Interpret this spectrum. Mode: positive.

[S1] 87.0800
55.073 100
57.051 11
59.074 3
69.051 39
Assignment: The ion is C5H11O+. This scan alone may not settle the call. Much of the strong signal is not assigned to this ion. Elutes at 13.9 min.

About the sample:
Species: Homo sapiens
Acquired on: LTQ Orbitrap Velos (Thermo Scientific)
Study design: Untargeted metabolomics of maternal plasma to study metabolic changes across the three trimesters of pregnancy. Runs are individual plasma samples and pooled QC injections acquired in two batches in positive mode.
This injection: material: maternal plasma
Data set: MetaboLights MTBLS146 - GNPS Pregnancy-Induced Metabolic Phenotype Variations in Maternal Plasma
Tags: Homo sapiens
Repository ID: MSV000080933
